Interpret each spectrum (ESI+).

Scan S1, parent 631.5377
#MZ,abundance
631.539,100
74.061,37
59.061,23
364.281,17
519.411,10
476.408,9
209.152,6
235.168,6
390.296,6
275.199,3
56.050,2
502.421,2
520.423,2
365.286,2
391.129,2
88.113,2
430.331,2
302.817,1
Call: By mass alone: 74.061 C3H8NO+, 59.061 C2H7N2+, 56.050 C3H6N+. No confident formula. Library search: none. Observed at 300 s.

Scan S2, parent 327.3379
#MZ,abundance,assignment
310.311,100,C20H40NO+ (loss of NH3)
311.314,15,
327.338,13,precursor
91.932,6,
59.061,3,
Call: Ion C20H43N2O+, likely [M+H]+ of C20H42N2O; structure open. Class: Fatty Acyls. Observed at 304 s.
Possible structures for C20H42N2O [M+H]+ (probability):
palmitoylputrescine, CCCCCCCCCCCCCCCC(=O)NCCCCN, p=0.30
N-(2-aminoethyl)octadecanamide, CCCCCCCCCCCCCCCCCC(=O)NCCN, p=0.04
none of these, p=0.66

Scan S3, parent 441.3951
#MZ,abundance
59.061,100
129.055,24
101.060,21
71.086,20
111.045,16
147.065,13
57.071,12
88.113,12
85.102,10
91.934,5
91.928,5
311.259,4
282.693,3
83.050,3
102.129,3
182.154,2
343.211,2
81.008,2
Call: Ion C27H53O4+, likely [M+H]+ of C27H52O4; structure open. Some main peaks are unassigned, so the spectrum may be mixed. Observed at 304 s.

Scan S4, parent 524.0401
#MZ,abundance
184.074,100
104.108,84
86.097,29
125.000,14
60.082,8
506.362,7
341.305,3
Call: By mass alone: 104.108 C5H14NO+, 86.097 C5H12N+, 60.082 C3H10N+. No confident formula. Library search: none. Observed at 294 s.

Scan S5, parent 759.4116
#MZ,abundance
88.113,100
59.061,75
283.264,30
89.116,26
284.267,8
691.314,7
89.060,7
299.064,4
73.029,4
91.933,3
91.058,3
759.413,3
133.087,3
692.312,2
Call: By mass alone: 89.060 C4H9O2+, 88.113 C5H14N+, 59.061 C2H7N2+. No confident formula. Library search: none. Observed at 292 s.

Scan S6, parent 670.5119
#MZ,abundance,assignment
283.264,100,C18H35O2+
284.267,14,
89.060,13,C4H9O2+
73.029,10,C3H5O2+
59.061,9,
133.087,7,C6H13O3+
670.510,7,precursor
91.930,7,
653.482,3,
83.050,3,
71.086,2,
69.071,2,
313.121,2,
Call: Tentatively CCCCCCCCCCCCCCCC(=O)OCCOCCOCCOCCOCCOCCOCCOCCOCCO or a related isomer (C34H68O11, [M+NH4]+). Observed at 301 s.
Possible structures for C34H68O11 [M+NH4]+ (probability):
CCCCCCCCCCCCCCCC(=O)OCCOCCOCCOCCOCCOCCOCCOCCOCCO, p=0.53
none of these, p=0.47

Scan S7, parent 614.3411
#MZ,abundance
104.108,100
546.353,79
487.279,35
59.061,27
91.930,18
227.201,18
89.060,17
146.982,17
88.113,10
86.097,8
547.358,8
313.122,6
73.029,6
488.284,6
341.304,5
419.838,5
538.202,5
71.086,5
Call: By mass alone: 104.108 C5H14NO+, 89.060 C4H9O2+, 88.113 C5H14N+, 86.097 C5H12N+, 73.029 C3H5O2+, 59.061 C2H7N2+. No confident formula. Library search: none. Observed at 297 s.

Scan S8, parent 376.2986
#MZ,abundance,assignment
308.295,100,C20H38NO+ (loss of C2H5K)
340.321,77,
95.086,61,C7H11+
81.071,54,C6H9+
291.269,48,C20H35O+ (loss of C2H8KN)
69.071,46,C5H9+
109.102,41,C8H13+
83.086,41,C6H11+
97.102,34,C7H13+
67.055,30,C5H7+
123.118,24,C9H15+
273.258,23,C20H33+
119.086,17,C9H11+
133.101,16,C10H13+
107.086,16,C8H11+
309.299,15,
341.325,15,
71.086,13,C5H11+
Call: Best ion formula, uncertain: C22H43KNO+. Another ion of the same compound would help confirm this. Observed at 302 s.

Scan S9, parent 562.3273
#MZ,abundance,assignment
104.108,100,C5H14NO+
562.329,45,precursor
91.930,23,
86.097,22,C5H12N+
503.256,21,C23H45KO7P+ (loss of C3H9N)
59.061,16,
502.961,4,
71.074,4,
387.833,4,
128.938,4,
515.078,4,
247.747,4,
88.113,4,
69.937,3,
132.170,3,
Call: A weak lead: LPC 18:0, C26H54NO7P, [M+K]+. Observed at 294 s.

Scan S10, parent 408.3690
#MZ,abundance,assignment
195.123,100,C8H19O5+
89.060,96,
133.086,38,
103.040,6,C4H7O3+
73.029,6,C3H5O2+
59.061,6,
177.113,6,
363.310,4,C20H43O5+ (loss of C2H7N)
92.871,3,
107.071,3,
101.113,3,
103.068,3,
Call: Tentatively 2-[2-[2-(2-tetradecoxyethoxy)ethoxy]ethoxy]ethanol, CCCCCCCCCCCCCCOCCOCCOCCOCCO or a related isomer (C22H46O5, [M+NH4]+). Class: Organooxygen compounds. Observed at 303 s.
Possible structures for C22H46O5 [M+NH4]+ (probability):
2-[2-[2-(2-tetradecoxyethoxy)ethoxy]ethoxy]ethanol, CCCCCCCCCCCCCCOCCOCCOCCOCCO, p=0.63
none of these, p=0.37

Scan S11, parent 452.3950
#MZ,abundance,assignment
89.060,100,
239.149,71,C10H23O6+
103.040,49,C4H7O3+
133.086,40,
253.129,13,
59.061,11,
177.113,9,
155.070,8,C8H11O3+
71.086,5,C5H11+
163.133,4,
91.929,4,
57.071,3,
240.153,3,
195.124,3,
317.200,3,
107.071,3,
145.122,3,
91.934,2,
Call: Likely CCCCCCCCCCCCCCOCCOCCOCCOCCOCCO or a close isomer (C24H50O6, [M+NH4]+). Class: Organooxygen compounds. Observed at 291 s.
Possible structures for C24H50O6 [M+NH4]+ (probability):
CCCCCCCCCCCCCCOCCOCCOCCOCCOCCO, p=0.73
none of these, p=0.27

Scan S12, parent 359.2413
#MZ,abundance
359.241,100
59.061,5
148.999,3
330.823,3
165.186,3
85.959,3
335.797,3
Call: Ion formula C17H36NaO6+; adduct and structure open. Another ion of the same compound would help confirm this. Observed at 305 s.

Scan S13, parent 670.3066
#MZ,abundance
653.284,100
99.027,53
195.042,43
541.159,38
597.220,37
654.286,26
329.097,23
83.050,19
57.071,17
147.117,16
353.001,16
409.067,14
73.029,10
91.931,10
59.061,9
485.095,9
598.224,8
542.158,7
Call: Mass differences fit NH3 to 653.284. By mass alone: 147.117 C11H15+, 83.050 C5H7O+, 73.029 C3H5O2+, 59.061 C2H7N2+, 57.071 C4H9+. Formula candidates: C37H44N5O5S+ (88% of fragment height). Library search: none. Observed at 308 s.

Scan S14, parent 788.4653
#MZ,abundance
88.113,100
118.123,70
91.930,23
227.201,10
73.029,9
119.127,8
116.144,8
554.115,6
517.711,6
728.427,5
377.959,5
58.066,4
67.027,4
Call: By mass alone: 118.123 C6H16NO+, 116.144 C7H18N+, 88.113 C5H14N+, 73.029 C3H5O2+. No confident formula. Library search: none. Observed at 294 s.

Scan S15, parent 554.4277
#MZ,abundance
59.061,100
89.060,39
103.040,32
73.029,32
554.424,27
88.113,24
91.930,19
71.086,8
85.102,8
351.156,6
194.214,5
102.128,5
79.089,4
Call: By mass alone: 103.040 C4H7O3+, 89.060 C4H9O2+, 88.113 C5H14N+, 85.102 C6H13+, 73.029 C3H5O2+, 71.086 C5H11+, 59.061 C2H7N2+. No confident formula. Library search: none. Observed at 304 s.

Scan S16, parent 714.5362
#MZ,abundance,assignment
283.264,100,C18H35O2+
89.060,17,C4H9O2+
714.538,12,precursor
284.267,11,
133.086,8,C6H13O3+
91.932,6,
73.029,6,C3H5O2+
59.061,5,
181.027,5,
697.506,4,
669.330,3,
57.071,2,
83.050,2,
Call: Likely CCCCCCCCCCCCCCCC(=O)OCCOCCOCCOCCOCCOCCOCCOCCOCCOCCO or a close isomer (C36H72O12, [M+NH4]+). Class: Fatty Acyls. Observed at 297 s.
Possible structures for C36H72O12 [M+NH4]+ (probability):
CCCCCCCCCCCCCCCC(=O)OCCOCCOCCOCCOCCOCCOCCOCCOCCOCCO, p=0.72
none of these, p=0.28

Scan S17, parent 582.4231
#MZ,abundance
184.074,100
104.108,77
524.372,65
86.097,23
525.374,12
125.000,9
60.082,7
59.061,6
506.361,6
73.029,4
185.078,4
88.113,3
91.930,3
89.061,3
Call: By mass alone: 104.108 C5H14NO+, 86.097 C5H12N+, 60.082 C3H10N+, 59.061 C2H7N2+. No confident formula. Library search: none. Observed at 292 s.

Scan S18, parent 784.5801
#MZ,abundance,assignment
309.280,100,C20H37O2+
91.932,31,
59.061,26,
89.061,13,C4H9O2+
310.284,12,
784.584,9,precursor
88.113,9,
133.086,8,C6H13O3+
640.769,7,
524.527,7,
463.865,6,
182.172,6,
180.099,6,
69.071,6,C5H9+
Call: Ion C40H82NO13+, likely [M+NH4]+ of C40H78O13; structure open. A better scan would help confirm this. Observed at 302 s.
Possible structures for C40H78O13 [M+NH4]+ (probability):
CCCCCCCCC=CCCCCCCCC(=O)OCCOCCOCCOCCOCCOCCOCCOCCOCCOCCOCCO (in silico), p=0.18
none of these, p=0.82

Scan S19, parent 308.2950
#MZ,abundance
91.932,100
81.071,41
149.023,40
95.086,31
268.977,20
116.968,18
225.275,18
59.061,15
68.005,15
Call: Ion formula C20H38NO+; adduct and structure open. A better scan would help confirm this. Observed at 296 s.

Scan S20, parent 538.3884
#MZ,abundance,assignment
198.089,100,C6H17NO4P+
538.385,52,precursor
104.108,42,C5H14NO+
86.097,38,C5H12N+
139.016,23,C3H8O4P+
59.061,23,
95.086,9,C7H11+
91.932,9,
60.082,9,C3H10N+
89.060,8,
73.029,5,C3H5O2+
102.128,4,C6H16N+
341.307,4,C21H41O3+
71.086,4,
57.071,4,
88.113,4,
85.102,3,
493.413,3,
Call: Ion C27H57NO7P+, likely [M+H]+ of C27H56NO7P; structure open. Class: Glycerophospholipids. Observed at 306 s.
Possible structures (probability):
CCCCCCCCCCCCCCCCOCC(COP(=O)(OC)OCC[N+](C)(C)C)OC(C)=O as [M]+, p=0.12
CCCCCCCCCCCCCCCCCC(=O)OCC(O)COP(=O)([O-])OCCC[N+](C)(C)C as [M+H]+, p=0.05
CCCCCCCCCCCCCCCCCC(=O)OCC(COP(=O)(O)OCC[N+](C)(C)C)OC as [M+H]+, p=0.03
none of these, p=0.80

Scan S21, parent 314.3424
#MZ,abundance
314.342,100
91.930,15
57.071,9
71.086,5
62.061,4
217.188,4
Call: Ion C20H44NO+, likely [M+H]+ of C20H43NO; structure open. Observed at 306 s.

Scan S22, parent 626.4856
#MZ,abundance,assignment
283.264,100,C18H35O2+
89.060,17,C4H9O2+
73.029,15,C3H5O2+
284.267,14,
59.061,14,
626.480,12,precursor
133.086,8,C6H13O3+
91.929,7,
609.454,4,
88.113,3,
71.086,3,
102.129,2,
95.086,2,
90.891,2,
180.848,2,
Call: Tentatively CCCCCCCCCCCCCCCC(=O)OCCOCCOCCOCCOCCOCCOCCOCCO or a related isomer (C32H64O10, [M+NH4]+). Class: Fatty Acyls. Observed at 305 s.
Possible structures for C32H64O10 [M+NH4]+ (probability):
CCCCCCCCCCCCCCCC(=O)OCCOCCOCCOCCOCCOCCOCCOCCO, p=0.63
none of these, p=0.37

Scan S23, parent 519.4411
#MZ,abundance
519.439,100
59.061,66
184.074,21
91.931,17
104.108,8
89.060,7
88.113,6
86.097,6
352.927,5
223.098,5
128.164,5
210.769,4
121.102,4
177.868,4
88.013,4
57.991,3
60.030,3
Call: By mass alone: 121.102 C9H13+, 104.108 C5H14NO+, 89.060 C4H9O2+, 88.113 C5H14N+, 86.097 C5H12N+, 59.061 C2H7N2+. No confident formula. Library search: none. Observed at 302 s.

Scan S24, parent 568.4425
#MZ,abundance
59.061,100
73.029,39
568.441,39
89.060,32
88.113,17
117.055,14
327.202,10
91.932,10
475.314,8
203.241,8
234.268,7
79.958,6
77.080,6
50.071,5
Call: By mass alone: 117.055 C5H9O3+, 89.060 C4H9O2+, 88.113 C5H14N+, 73.029 C3H5O2+, 59.061 C2H7N2+. No confident formula. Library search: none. Observed at 296 s.

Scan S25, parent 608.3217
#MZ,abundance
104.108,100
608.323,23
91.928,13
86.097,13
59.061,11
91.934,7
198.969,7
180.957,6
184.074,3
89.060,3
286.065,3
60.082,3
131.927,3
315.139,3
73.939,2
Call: By mass alone: 104.108 C5H14NO+, 86.097 C5H12N+, 59.061 C2H7N2+. No confident formula. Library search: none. Observed at 294 s.

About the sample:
Source: Homo sapiens
MS platform: Q-Exactive
Preparation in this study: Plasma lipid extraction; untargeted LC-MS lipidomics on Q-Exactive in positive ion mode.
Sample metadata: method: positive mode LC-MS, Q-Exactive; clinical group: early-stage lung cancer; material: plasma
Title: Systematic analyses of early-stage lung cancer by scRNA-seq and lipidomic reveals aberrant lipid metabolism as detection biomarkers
